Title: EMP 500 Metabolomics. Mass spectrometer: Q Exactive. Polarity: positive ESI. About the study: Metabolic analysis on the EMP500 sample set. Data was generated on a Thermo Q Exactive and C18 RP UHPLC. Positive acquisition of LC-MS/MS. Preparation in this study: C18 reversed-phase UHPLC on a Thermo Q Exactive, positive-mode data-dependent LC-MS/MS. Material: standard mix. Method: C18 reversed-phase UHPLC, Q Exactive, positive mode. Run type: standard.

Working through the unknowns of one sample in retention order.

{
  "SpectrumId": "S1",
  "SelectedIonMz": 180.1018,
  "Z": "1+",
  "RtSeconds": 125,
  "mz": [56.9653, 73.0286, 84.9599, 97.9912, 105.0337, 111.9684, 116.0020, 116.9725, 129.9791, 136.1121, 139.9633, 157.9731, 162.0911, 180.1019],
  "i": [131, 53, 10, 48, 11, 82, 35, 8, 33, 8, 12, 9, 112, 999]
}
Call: Ion formula C10H14NO2+; adduct and structure open. This scan alone may not settle the call.

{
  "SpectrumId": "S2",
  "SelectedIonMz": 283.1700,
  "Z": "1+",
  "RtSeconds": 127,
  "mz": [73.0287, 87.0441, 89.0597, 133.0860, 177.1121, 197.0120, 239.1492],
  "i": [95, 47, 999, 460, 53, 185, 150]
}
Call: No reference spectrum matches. No formula scored well. By mass alone: 89.0597 C4H9O2+, 73.0287 C3H5O2+. Possible markers: 89.0597 (polyethylene glycol unit).

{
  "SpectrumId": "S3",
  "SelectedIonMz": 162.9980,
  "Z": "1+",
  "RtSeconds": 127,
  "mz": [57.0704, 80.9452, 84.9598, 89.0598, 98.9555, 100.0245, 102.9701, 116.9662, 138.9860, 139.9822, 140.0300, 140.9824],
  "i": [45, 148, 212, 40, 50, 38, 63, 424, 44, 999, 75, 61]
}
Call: Likely inorganic or metal-containing ion. Confidence 0.80.

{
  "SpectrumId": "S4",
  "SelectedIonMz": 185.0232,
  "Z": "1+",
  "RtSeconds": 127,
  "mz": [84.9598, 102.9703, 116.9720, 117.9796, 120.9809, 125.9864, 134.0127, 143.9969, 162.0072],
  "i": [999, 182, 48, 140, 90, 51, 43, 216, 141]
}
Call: Reads as calcium adduct ion (CaC5H9N2O3+). Confidence 0.93.

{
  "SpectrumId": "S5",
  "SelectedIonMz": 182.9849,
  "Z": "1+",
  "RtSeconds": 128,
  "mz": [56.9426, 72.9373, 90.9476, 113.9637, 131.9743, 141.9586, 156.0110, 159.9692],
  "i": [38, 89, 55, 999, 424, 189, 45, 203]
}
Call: Likely inorganic or metal-containing ion. Confidence 0.80.

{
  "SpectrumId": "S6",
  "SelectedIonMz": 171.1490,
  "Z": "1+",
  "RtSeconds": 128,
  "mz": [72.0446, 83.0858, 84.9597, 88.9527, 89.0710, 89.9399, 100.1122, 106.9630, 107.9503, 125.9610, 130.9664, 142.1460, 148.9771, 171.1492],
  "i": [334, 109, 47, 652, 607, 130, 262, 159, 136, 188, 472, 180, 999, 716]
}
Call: Ion C9H19N2O+, likely [M+H]+ of C9H18N2O; structure open. Some main peaks are unassigned, so the spectrum may be mixed.

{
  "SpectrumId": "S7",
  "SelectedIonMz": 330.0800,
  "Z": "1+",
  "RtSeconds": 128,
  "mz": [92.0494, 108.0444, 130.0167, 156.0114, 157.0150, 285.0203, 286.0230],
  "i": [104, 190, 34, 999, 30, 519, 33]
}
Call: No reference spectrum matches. Ranked ion formulas (unconfirmed): C17H16NO4S+, score 0.18. By mass alone: 92.0494 C6H6N+.

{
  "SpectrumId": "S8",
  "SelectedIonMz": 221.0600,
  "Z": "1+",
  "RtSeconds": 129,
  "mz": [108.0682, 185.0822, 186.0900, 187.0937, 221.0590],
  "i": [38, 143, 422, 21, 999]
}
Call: Ion C10H10ClN4+, likely [M+H]+ of C10H9ClN4; structure open. This scan alone may not settle the call. Confidence 0.71.
Possible structures for C10H9ClN4 [M+H]+ (probability): 4-N-(6-chloropyridazin-3-yl)benzene-1,4-diamine, Nc1ccc(Nc2ccc(Cl)nn2)cc1: 0.21; 4-N-(5-chloropyrimidin-2-yl)benzene-1,4-diamine, Nc1ccc(Nc2ncc(Cl)cn2)cc1: 0.03; not listed: 0.76
Peaks: 185.0822 C10H9N4+ (HCl lost); 186.0900 C10H10N4+•; 221.0590 precursor

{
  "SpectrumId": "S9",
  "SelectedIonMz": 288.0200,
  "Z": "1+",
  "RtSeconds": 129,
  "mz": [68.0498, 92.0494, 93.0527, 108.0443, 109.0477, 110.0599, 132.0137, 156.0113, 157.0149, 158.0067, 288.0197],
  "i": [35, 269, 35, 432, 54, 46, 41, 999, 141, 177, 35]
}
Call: Tentatively Cc1onc(NS(=O)(=O)c2ccc(N)cc2)c1Cl (C10H10ClN3O3S, [M+H]+). Confidence 0.67.
Possible structures for C10H10ClN3O3S [M+H]+ (probability): Cc1onc(NS(=O)(=O)c2ccc(N)cc2)c1Cl: 0.67; not listed: 0.33
Peaks: 92.0494 C6H6N+ (C4H5ClN2O3S lost); 108.0443 C6H6NO+ (C4H5ClN2O2S lost); 110.0599 C6H8NO+ (C4H3ClN2O2S lost); 156.0113 C6H6NO2S+ (C4H5ClN2O lost); 288.0197 precursor

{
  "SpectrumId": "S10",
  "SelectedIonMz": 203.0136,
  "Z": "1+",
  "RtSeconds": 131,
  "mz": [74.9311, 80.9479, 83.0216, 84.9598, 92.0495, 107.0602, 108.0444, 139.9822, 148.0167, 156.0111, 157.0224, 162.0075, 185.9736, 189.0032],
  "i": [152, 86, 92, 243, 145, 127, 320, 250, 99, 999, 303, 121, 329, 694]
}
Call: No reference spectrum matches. No formula scored well. By mass alone: 107.0602 C6H7N2+.

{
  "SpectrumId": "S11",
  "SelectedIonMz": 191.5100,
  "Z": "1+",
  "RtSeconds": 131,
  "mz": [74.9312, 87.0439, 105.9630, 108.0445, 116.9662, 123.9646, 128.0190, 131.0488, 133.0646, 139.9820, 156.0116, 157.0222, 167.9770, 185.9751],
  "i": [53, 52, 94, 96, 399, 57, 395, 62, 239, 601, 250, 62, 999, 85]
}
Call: Likely inorganic or metal-containing ion. Confidence 0.65.

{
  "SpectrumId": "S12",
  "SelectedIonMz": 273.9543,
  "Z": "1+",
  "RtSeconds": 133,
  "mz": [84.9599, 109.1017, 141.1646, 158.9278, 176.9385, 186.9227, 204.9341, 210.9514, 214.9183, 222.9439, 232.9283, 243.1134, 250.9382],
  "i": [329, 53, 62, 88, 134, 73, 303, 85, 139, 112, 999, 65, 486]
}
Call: Likely inorganic or metal-containing ion. Confidence 0.80.

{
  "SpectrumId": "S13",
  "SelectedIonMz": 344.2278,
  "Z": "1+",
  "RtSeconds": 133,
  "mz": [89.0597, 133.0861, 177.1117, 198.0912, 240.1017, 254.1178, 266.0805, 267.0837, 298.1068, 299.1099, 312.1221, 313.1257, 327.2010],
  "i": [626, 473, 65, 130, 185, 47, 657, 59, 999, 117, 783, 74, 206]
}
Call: Ion formula C14H34NO8+; adduct and structure open. Some main peaks are unassigned, so the spectrum may be mixed.

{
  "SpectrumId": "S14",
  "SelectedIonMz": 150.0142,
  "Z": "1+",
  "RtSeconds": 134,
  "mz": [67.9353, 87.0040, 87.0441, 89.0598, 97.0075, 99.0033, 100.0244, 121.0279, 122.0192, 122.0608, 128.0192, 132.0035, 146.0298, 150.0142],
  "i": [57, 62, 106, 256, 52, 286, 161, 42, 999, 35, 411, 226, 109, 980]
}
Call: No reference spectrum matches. No formula scored well. Precursor loses H2O to 132.0035, CO to 122.0192.

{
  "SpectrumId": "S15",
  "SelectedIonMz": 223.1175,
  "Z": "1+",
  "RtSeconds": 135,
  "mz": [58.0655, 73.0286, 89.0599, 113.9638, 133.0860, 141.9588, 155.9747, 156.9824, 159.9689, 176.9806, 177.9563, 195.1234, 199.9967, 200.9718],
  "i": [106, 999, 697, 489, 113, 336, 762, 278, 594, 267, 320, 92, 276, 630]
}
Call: Ion C9H19O6+, likely [M+H]+ of C9H18O6; structure open. Some main peaks are unassigned, so the spectrum may be mixed.

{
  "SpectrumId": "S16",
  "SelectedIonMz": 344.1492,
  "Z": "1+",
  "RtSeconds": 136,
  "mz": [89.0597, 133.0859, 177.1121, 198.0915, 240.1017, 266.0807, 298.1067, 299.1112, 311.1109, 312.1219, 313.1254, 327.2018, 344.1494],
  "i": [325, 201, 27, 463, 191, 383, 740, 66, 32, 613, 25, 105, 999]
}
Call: Ion C19H22NO5+, likely [M+H]+ of C19H21NO5; structure open. Confidence 0.90.
Peaks: 198.0915 C13H12NO+ (C6H10O4 lost); 240.1017 C15H14NO2+ (C4H8O3 lost); 266.0807 C16H12NO3+ (C3H10O2 lost); 298.1067 C17H16NO4+ (C2H6O lost); 312.1219 C18H18NO4+ (CH4O lost); 344.1494 precursor

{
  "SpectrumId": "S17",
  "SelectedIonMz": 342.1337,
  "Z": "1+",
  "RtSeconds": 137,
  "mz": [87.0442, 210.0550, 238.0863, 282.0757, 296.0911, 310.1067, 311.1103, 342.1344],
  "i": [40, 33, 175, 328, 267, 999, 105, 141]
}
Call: Ion formula probably C19H20NO5+. Confidence 0.60.
Peaks: 238.0863 C15H12NO2+ (C4H8O3 lost); 282.0757 C16H12NO4+ (C3H8O lost); 296.0911 C17H14NO4+ (C2H6O lost); 310.1067 C18H16NO4+ (CH4O lost); 342.1344 precursor

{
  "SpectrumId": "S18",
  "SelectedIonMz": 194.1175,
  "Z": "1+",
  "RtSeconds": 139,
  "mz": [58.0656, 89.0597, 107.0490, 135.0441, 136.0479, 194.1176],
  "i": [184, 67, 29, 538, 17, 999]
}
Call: Ion C11H16NO2+, likely [M]+ of C11H16NO2; structure open. Confidence 0.88.
Possible structures for C11H16NO2 [M]+ (probability): (4-carboxyphenyl)methyl-trimethylazanium, C[N+](C)(C)Cc1ccc(C(=O)O)cc1: 0.57; (3-carboxyphenyl)methyl-trimethylazanium, C[N+](C)(C)Cc1cccc(C(=O)O)c1: 0.06; not listed: 0.37
Peaks: 58.0656 C3H8N+ (C8H8O2 lost); 107.0490 C7H7O+ (C4H9NO lost); 135.0441 C8H7O2+ (C3H9N lost); 194.1176 precursor

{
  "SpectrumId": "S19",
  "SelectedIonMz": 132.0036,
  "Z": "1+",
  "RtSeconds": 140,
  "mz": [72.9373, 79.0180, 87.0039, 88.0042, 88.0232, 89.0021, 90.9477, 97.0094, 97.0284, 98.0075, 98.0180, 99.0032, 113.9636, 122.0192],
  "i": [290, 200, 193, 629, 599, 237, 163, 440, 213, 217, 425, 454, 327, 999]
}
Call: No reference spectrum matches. No formula scored well.

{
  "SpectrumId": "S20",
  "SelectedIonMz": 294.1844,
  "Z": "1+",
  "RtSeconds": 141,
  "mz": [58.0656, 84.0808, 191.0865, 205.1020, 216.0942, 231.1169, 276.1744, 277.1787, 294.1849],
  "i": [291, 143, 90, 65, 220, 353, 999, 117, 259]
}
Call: Likely E-10-Hydroxyamitriptyline, CN(C)CCC=C1c2ccccc2CC(O)c2ccccc21 (C20H23NO, [M+H]+). Likely class: Dibenzocycloheptenes. Confidence 0.73.
Possible structures for C20H23NO [M+H]+ (probability): E-10-Hydroxyamitriptyline, CN(C)CCC=C1c2ccccc2CC(O)c2ccccc21: 0.73; CN(C)CCCC1(O)c2ccccc2C=Cc2ccccc21: 0.05; not listed: 0.22
Peaks: 58.0656 C3H8N+ dimethyliminium; 84.0808 C5H10N+; 191.0865 C15H11+ (C5H13NO lost); 205.1020 C16H13+ (C4H11NO lost); 216.0942 C17H12+•; 231.1169 C18H15+ (C2H9NO lost); 276.1744 C20H22N+ (H2O lost); 294.1849 precursor

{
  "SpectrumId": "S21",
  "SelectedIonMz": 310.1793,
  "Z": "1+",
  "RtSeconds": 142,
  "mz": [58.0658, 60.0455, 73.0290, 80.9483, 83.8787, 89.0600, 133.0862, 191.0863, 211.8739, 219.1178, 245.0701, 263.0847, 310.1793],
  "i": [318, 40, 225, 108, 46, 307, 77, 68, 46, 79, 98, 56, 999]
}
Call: Ion formula C20H24NO2+; adduct and structure open. This scan alone may not settle the call. Confidence 0.94.
Peaks: 58.0658 C3H8N+; 73.0290 C3H5O2+; 191.0863 C15H11+ (C5H13NO2 lost); 219.1178 C17H15+ (C3H9NO2 lost); 310.1793 precursor

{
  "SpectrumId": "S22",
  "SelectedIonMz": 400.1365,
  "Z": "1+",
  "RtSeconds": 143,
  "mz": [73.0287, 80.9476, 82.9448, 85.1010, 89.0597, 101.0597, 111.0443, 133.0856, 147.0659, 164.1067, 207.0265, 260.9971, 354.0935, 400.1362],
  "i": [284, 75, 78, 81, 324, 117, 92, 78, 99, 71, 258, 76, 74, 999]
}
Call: Ion formula probably C19H23NNaO7+. This ion alone may not settle the call. Confidence 0.72.
Peaks: 73.0287 C3H5O2+; 85.1010 C6H13+; 89.0597 C4H9O2+; 101.0597 C5H9O2+; 111.0443 C6H7O2+; 133.0856 C6H13O3+; 147.0659 C6H11O4+; 164.1067 C10H14NO+; 207.0265 C8H8NaO5+ (C11H15NO2 lost); 354.0935 C17H17NNaO6+ (C2H6O lost); 400.1362 precursor

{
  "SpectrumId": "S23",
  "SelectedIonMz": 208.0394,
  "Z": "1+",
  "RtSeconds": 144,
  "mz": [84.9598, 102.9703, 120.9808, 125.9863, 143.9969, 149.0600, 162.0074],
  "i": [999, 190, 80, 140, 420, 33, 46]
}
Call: Reads as calcium adduct ion (CaC7H10N3O2+). Confidence 0.80.

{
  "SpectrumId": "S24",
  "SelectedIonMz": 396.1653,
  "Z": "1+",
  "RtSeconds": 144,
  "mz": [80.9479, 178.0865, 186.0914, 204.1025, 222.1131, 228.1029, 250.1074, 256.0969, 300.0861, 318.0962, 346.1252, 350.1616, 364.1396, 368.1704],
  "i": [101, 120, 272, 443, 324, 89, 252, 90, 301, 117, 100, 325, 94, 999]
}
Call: Ion C19H26NO8+, likely [M+H]+ of C19H25NO8; structure open. Confidence 0.85.
Peaks: 178.0865 C10H12NO2+; 186.0914 C12H12NO+; 204.1025 C12H14NO2+ (C7H12O6 lost); 222.1131 C12H16NO3+ (C7H10O5 lost); 228.1029 C14H14NO2+ (C5H12O6 lost); 250.1074 C13H16NO4+ (C6H10O4 lost); 300.0861 C16H14NO5+ (C3H12O3 lost); 318.0962 C16H16NO6+ (C3H10O2 lost); 350.1616 C18H24NO6+ (CH2O2 lost); 364.1396 C18H22NO7+ (CH4O lost); 368.1704 C18H26NO7+ (CO lost)

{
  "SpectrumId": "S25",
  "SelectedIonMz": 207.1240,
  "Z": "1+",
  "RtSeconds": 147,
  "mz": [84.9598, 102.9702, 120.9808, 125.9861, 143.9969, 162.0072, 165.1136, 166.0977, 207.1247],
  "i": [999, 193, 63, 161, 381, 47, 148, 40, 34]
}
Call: Ion formula probably C10H15N4O+. This spectrum alone may not be enough to confirm it. Some main peaks are unassigned, so the spectrum may be mixed.

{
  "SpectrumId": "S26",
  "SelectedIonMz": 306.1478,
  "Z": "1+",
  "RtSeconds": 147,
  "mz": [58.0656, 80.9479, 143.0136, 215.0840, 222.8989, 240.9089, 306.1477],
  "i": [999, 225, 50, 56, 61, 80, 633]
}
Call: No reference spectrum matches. Ranked ion formulas (unconfirmed): C12H24N3O4S+, score 0.25. By mass alone: 58.0656 C3H8N+.

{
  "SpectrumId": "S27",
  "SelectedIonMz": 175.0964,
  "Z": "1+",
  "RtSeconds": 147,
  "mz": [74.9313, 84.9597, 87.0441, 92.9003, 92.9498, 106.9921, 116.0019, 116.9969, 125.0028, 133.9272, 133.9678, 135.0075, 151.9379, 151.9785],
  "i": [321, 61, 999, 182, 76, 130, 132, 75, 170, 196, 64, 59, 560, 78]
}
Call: Ion formula C8H15O4+; adduct and structure open. This scan alone may not settle the call. Some main peaks are unassigned, so the spectrum may be mixed.

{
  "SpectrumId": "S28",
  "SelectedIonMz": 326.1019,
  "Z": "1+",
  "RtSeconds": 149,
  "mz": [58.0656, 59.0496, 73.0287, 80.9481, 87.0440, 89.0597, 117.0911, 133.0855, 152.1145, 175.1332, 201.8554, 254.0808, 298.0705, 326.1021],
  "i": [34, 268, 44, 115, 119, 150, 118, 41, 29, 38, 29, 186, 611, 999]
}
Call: Ion C18H16NO5+, likely [M+H]+ of C18H15NO5; structure open. This scan alone may not settle the call. Confidence 0.74.
Peaks: 58.0656 C3H8N+; 59.0496 C3H7O+; 73.0287 C3H5O2+; 87.0440 C4H7O2+; 254.0808 C15H12NO3+ (C3H4O2 lost); 298.0705 C16H12NO5+ (C2H4 lost); 326.1021 precursor

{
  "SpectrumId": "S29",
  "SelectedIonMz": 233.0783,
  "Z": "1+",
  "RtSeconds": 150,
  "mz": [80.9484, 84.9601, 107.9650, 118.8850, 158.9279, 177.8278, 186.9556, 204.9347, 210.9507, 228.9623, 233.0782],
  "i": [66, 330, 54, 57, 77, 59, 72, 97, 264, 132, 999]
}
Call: Ion formula probably C11H14NaO4+.
